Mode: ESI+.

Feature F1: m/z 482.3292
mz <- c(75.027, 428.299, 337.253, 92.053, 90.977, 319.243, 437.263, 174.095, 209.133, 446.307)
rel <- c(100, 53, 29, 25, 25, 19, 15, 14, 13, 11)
assignment <- c("C3H7S+", "C27H42NOS+", "C24H33O+", "C3H10NS+", NA, "C24H31+", NA, "C8H16NOS+", "C16H17+", "C27H44NO2S+")
Tentatively CSCCNC(=O)CCC(C)C1CCC2C3C(O)CC4CC(O)CCC4(C)C3CC(O)C12C (C27H47NO4S, [M+H]+). Class: Steroids and steroid derivatives. It comes off at 308 s.
Possible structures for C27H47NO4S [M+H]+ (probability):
- CSCCNC(=O)CCC(C)C1CCC2C3C(O)CC4CC(O)CCC4(C)C3CC(O)C12C (0.52)
- CSCCNC(=O)CCC(C)C1CCC2C3C(O)C(O)C4CC(O)CCC4(C)C3CCC12C (0.23)
- something else (0.25)

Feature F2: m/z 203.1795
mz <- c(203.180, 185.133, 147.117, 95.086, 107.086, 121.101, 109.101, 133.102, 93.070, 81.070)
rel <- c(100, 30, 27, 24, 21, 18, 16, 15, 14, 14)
assignment <- c("C15H23+ (precursor)", NA, "C11H15+", "C7H11+", "C8H11+", "C9H13+", "C8H13+", "C10H13+", "C7H9+", "C6H9+")
The ion is C15H23+. It comes off at 309 s.

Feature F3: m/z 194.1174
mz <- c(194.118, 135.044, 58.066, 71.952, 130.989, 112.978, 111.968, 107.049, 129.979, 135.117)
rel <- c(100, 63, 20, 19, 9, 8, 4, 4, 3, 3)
assignment <- c("C11H16NO2+ (precursor)", "C8H7O2+", "C3H8N+", NA, NA, NA, NA, "C7H7O+", NA, "C10H15+")
Ion C11H16NO2+, likely [M]+ of C11H16NO2; structure open. It comes off at 312 s.
Possible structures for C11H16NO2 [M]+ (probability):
- (4-carboxyphenyl)methyl-trimethylazanium, C[N+](C)(C)Cc1ccc(C(=O)O)cc1 (0.48)
- (3-carboxyphenyl)methyl-trimethylazanium, C[N+](C)(C)Cc1cccc(C(=O)O)c1 (0.03)
- something else (0.49)

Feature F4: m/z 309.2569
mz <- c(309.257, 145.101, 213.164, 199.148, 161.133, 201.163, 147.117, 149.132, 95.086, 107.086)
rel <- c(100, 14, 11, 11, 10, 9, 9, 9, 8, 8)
assignment <- c("C23H33+ (precursor)", "C11H13+", "C16H21+", "C15H19+", "C12H17+", "C15H21+", "C11H15+", "C11H17+", "C7H11+", "C8H11+")
Ion formula probably C23H33+. A better scan would help confirm this. It comes off at 313 s.

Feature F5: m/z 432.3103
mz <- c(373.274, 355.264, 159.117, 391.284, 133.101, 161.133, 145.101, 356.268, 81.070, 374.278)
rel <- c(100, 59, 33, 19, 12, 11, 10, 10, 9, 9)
assignment <- c("C24H37O3+", "C24H35O2+", "C12H15+", "C24H39O4+", "C10H13+", "C12H17+", "C11H13+", NA, "C6H9+", NA)
Ion formula probably C26H42NO4+. Another ion of the same compound would help confirm this. It comes off at 314 s.

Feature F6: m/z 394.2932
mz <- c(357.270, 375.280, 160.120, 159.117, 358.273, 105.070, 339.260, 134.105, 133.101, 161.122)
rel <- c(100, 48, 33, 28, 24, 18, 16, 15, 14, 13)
Low-mass fragments fit 159.117 C12H15+, 133.101 C10H13+, 105.070 C8H9+. It comes off at 316 s.

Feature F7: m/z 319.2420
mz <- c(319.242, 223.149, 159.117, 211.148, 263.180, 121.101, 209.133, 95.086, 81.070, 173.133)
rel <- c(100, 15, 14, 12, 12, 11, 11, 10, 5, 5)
assignment <- c("C24H31+ (precursor)", "C17H19+", "C12H15+", "C16H19+", "C20H23+", "C9H13+", "C16H17+", "C7H11+", "C6H9+", "C13H17+")
Ion formula probably C24H31+. It comes off at 316 s.

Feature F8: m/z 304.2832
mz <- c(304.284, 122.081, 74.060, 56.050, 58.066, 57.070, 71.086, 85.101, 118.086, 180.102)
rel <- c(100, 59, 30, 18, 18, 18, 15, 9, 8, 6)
assignment <- c("C17H38NO3+ (precursor)", "C4H12NO3+", "C3H8NO+", "C3H6N+", "C3H8N+", "C4H9+", "C5H11+", "C6H13+", "C5H12NO2+", NA)
[M+H]+ of C17H37NO3; a weak lead is N,N-bis(2-hydroxyethyl)tridecan-1-amine oxide, CCCCCCCCCCCCC[N+]([O-])(CCO)CCO or something close to it. It comes off at 317 s.
Possible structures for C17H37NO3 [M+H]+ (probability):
- N,N-bis(2-hydroxyethyl)tridecan-1-amine oxide, CCCCCCCCCCCCC[N+]([O-])(CCO)CCO (0.51)
- CCCCCCCCCCCC(C)[N+]([O-])(CCO)CCO (in silico) (0.03)
- something else (0.46)

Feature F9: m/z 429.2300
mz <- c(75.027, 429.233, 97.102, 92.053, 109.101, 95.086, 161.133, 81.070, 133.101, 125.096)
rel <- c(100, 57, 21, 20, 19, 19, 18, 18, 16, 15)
Ranked ion formulas (unconfirmed): C22H37O6S+, score 0.18. Low-mass fragments fit 161.133 C12H17+, 133.101 C10H13+, 125.096 C8H13O+, 109.101 C8H13+, 97.102 C7H13+, 95.086 C7H11+, 81.070 C6H9+. It comes off at 317 s.

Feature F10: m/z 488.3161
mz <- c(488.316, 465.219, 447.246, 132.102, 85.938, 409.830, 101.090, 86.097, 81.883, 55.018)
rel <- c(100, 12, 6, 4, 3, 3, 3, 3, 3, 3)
The ion is C27H47NNaO3S+. Another ion of the same compound would help confirm this. It comes off at 318 s.

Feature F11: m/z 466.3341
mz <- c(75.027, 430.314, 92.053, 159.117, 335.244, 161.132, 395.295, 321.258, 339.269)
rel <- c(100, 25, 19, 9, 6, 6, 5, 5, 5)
assignment <- c("C3H7S+", "C27H44NOS+", "C3H10NS+", "C12H15+", NA, "C12H17+", NA, "C24H33+", "C24H35O+")
[M+H]+ of C27H47NO3S; a weak lead is CSCCNC(=O)CCC(C)C1CCC2C3C(O)CC4CC(O)CCC4(C)C3CCC12C or something close to it. Class: Steroids and steroid derivatives. It comes off at 318 s.
Possible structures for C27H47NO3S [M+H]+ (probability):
- CSCCNC(=O)CCC(C)C1CCC2C3C(O)CC4CC(O)CCC4(C)C3CCC12C (0.20)
- CSCCNC(=O)CCC(C)C1CCC2C3CCC4CC(O)CCC4(C)C3CC(O)C12C (0.08)
- CSCCNC(=O)CCC(C)C1CCC2C3CC(O)C4CC(O)CCC4(C)C3CCC12C (in silico) (0.05)
- something else (0.67)

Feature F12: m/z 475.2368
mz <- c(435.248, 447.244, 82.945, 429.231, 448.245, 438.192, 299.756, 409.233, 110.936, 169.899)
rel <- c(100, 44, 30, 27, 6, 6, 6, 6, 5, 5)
Neutral losses: CO to 447.244, CH2O2 to 429.231. It comes off at 319 s.

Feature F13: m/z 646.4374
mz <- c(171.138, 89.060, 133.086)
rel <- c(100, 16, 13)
assignment <- c("C10H19O2+ (*CCOC(=O)CCCCCCC)", "C4H9O2+ (*CCOCCO)", "C6H13O3+ (*CCOCCOCCO)")
[M+NH4]+ of C30H60O13, probably CCCCCCCC(=O)OCCOCCOCCOCCOCCOCCOCCOCCOCCOCCOCCO. Class: Fatty Acyls. It comes off at 319 s.
Possible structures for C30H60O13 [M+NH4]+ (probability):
- CCCCCCCC(=O)OCCOCCOCCOCCOCCOCCOCCOCCOCCOCCOCCO (0.72)
- CCCCC(CC)C(=O)OCCOCCOCCOCCOCCOCCOCCOCCOCCOCCOCCO (0.07)
- something else (0.21)

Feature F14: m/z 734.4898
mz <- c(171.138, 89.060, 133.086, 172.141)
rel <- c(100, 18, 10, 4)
assignment <- c("C10H19O2+ (*CCOC(=O)CCCCCCC)", "C4H9O2+ (*CCOCCO)", "C6H13O3+ (*CCOCCOCCO)", NA)
[M+NH4]+ of C34H68O15, probably CCCCCCCC(=O)OCCOCCOCCOCCOCCOCCOCCOCCOCCOCCOCCOCCOCCO. Class: Fatty Acyls. It comes off at 320 s.
Possible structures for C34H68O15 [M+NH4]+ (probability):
- CCCCCCCC(=O)OCCOCCOCCOCCOCCOCCOCCOCCOCCOCCOCCOCCOCCO (0.72)
- CCCCC(CC)C(=O)OCCOCCOCCOCCOCCOCCOCCOCCOCCOCCOCCOCCOCCO (0.04)
- something else (0.24)

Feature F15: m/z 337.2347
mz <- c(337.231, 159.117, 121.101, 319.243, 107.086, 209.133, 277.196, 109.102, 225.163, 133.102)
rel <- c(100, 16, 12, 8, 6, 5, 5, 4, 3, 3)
Low-mass fragments fit 133.102 C10H13+, 121.101 C9H13+, 109.102 C8H13+, 107.086 C8H11+. It comes off at 321 s.

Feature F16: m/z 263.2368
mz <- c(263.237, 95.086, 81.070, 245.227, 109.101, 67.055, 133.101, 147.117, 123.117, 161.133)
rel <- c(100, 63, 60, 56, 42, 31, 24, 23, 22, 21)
assignment <- c("C18H31O+ (precursor)", "C7H11+", "C6H9+", "C18H29+", "C8H13+", "C5H7+", "C10H13+", "C11H15+", "C9H15+", "C12H17+")
The ion is C18H31O+. Class: Fatty Acyls. It comes off at 323 s.

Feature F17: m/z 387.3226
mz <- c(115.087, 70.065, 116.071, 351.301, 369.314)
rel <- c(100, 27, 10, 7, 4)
assignment <- c("C5H11N2O+", "C4H8N+", "C5H10NO2+", "C21H39N2O2+", NA)
[M+H]+ of C21H42N2O4; a weak lead is 3-hydroxyhexadecanoyl ornithine, CCCCCCCCCCCCCC(O)CC(=O)NC(CCCN)C(=O)O or something close to it. Class: Carboxylic acids and derivatives. It comes off at 325 s.
Possible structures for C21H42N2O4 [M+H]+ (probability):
- 3-hydroxyhexadecanoyl ornithine, CCCCCCCCCCCCCC(O)CC(=O)NC(CCCN)C(=O)O (0.56)
- something else (0.44)

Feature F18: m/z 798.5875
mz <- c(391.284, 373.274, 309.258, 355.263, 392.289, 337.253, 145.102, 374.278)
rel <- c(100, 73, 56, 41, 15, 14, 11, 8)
assignment <- c("C24H39O4+", "C24H37O3+", "C23H33+", "C24H35O2+", NA, "C24H33O+", "C11H13+", NA)
Likely 12-Ketolithocholic acid, CC(CCC(=O)O)C1CCC2C3CCC4CC(O)CCC4(C)C3CC(=O)C12C or a close isomer (C24H38O4, [2M+NH4]+). Class: Steroids and steroid derivatives. Another ion of the same compound would help confirm this. It comes off at 326 s.

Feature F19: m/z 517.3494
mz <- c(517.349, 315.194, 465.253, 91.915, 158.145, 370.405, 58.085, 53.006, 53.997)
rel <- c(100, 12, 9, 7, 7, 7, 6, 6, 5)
Ion formula probably C29H50NaO6+. A better scan would help confirm this. It comes off at 326 s.

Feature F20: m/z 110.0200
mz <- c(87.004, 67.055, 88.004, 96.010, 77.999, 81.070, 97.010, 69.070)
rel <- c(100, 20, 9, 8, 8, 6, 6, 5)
No annotation. It comes off at 327 s.

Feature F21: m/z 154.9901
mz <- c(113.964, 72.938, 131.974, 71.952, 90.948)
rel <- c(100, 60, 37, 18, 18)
Reads as inorganic or metal-containing ion. It comes off at 328 s.

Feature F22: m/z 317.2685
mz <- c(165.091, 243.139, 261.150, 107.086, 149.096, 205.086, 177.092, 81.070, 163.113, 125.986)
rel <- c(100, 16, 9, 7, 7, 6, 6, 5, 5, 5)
Ion formula probably C18H37O4+. It comes off at 328 s.

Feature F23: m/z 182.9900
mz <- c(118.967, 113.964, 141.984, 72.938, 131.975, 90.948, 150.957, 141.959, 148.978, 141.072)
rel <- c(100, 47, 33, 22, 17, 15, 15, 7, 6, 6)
Reads as inorganic or metal-containing ion. It comes off at 329 s.

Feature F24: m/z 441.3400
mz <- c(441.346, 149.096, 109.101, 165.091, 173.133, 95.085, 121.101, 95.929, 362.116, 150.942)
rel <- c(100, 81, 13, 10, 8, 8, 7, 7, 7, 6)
Ranked ion formulas (unconfirmed): C26H49O3S+, score 0.71. Assuming C26H49O3S+: peaks explained: 173.133 C13H17+, 165.091 C10H13O2+, 149.096 C10H13O+, 121.101 C9H13+, 109.101 C8H13+, 95.085 C7H11+. It comes off at 330 s.

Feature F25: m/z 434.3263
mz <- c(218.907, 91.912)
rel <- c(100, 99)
The ion is C26H44NO4+. A better scan would help confirm this. It comes off at 331 s.

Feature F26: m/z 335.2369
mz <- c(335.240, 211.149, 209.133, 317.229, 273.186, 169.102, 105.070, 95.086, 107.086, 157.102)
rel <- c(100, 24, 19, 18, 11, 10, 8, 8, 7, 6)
Low-mass fragments fit 169.102 C13H13+, 157.102 C12H13+, 107.086 C8H11+, 105.070 C8H9+, 95.086 C7H11+. It comes off at 331 s.

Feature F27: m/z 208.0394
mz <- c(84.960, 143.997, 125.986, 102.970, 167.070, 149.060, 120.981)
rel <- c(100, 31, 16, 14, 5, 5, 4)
Reads as inorganic or metal-containing ion. It comes off at 334 s.

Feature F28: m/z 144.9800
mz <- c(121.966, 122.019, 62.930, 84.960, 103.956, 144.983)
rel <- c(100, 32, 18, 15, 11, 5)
Reads as inorganic or metal-containing ion. It comes off at 339 s.

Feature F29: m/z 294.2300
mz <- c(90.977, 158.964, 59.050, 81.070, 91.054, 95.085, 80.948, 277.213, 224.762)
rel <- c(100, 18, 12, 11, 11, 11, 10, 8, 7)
Low-mass fragments fit 91.054 C7H7+, 81.070 C6H9+, 59.050 C3H7O+. It comes off at 341 s.

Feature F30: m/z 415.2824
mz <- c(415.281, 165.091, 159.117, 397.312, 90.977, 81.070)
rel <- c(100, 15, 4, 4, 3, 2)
assignment <- c("C24H40NaO4+ (precursor)", "C10H13O2+", "C12H15+", NA, NA, "C6H9+")
Ion C24H40NaO4+, likely [M+Na]+ of C24H40O4; structure open. It comes off at 343 s.

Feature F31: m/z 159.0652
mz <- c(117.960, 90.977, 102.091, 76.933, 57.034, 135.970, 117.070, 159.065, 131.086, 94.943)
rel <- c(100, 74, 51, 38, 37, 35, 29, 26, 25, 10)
Reads as inorganic or metal-containing ion. A better scan would help confirm this. It comes off at 343 s.

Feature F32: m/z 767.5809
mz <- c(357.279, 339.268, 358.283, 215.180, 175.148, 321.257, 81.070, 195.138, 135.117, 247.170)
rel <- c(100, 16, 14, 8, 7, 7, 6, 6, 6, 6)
assignment <- c("C24H37O2+", "C24H35O+", NA, "C16H23+", "C13H19+", "C24H33+", "C6H9+", "C12H19O2+", "C10H15+", "C16H23O2+")
[M+H]+ of C48H78O7; a weak lead is CC(CCC(=O)OC1CCC2(C)C(CCC3C2CC(O)C2(C)C(C(C)CCC(=O)O)CCC32)C1)C1CCC2C3CCC4CC(O)CCC4(C)C3CC(O)C12C or something close to it. Class: Steroids and steroid derivatives. It comes off at 346 s.

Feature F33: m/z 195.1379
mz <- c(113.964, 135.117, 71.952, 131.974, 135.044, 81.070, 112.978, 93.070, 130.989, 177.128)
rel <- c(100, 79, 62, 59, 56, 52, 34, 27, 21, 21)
Ion C12H19O2+, likely [M+H]+ of C12H18O2; structure open. Much of the strong signal is not assigned to this ion. It comes off at 346 s.

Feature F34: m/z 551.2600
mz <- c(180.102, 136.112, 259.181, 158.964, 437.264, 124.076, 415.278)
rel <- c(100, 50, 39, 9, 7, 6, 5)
Low-mass fragments fit 136.112 C9H14N+, 124.076 C7H10NO+. It comes off at 347 s.

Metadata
Sample origin: Rattus norvegicus
MS platform: Q Exactive
Preparation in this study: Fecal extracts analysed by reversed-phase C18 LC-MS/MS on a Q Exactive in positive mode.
Treatment: control diet
Setting: chronic disruption of rhythms
Material: feces
Project: ONR Primary - Rat - fecal
Keywords: ONR, Stool, metabolomics, sleep, GNPS
